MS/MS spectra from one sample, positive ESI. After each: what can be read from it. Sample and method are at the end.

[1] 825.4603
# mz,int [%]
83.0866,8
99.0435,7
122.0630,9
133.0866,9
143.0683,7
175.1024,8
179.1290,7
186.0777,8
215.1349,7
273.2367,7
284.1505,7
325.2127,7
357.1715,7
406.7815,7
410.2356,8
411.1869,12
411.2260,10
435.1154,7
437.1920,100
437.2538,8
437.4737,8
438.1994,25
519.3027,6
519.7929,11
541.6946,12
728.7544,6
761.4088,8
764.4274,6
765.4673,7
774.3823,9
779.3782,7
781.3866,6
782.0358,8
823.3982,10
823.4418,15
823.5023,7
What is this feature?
Fragments with one fitting formula: 133.0866 C6H13O3+. No confident formula. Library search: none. RT 310 s.

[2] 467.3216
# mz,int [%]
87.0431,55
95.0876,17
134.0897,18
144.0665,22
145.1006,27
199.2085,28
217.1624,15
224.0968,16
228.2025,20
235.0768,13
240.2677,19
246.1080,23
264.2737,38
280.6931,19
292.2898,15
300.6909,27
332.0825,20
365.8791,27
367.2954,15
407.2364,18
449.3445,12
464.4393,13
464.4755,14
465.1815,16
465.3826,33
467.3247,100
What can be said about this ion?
Fragments with one fitting formula: 145.1006 C11H13+, 87.0431 C4H7O2+. No confident formula. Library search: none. RT 529 s.

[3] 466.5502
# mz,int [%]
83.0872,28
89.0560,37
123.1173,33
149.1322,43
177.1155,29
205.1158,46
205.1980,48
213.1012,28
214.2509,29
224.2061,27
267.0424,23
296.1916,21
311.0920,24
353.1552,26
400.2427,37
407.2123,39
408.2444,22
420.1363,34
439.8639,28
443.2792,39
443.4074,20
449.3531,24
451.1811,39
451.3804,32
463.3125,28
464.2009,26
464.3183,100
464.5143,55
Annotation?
Fragments with one fitting formula: 149.1322 C11H17+, 123.1173 C9H15+. No confident formula. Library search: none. RT 564 s.

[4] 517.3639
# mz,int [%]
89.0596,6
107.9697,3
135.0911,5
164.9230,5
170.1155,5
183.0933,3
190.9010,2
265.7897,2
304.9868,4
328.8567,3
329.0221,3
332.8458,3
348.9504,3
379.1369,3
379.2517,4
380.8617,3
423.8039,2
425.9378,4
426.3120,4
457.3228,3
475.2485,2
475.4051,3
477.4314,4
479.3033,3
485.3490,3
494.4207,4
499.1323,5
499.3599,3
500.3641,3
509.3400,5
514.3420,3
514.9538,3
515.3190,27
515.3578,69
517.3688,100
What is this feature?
Fragments with one fitting formula: 135.0911 C8H11N2+, 89.0596 C4H9O2+. No confident formula. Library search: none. RT 586 s.

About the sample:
Organism: Homo sapiens
MS platform: maXis impact HD
Extract: 90% ethanol-water
Method: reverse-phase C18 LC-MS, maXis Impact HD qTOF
Material: stool (fecal swab)
Dataset: American Gut Phase 1 - Metabolomics
Repository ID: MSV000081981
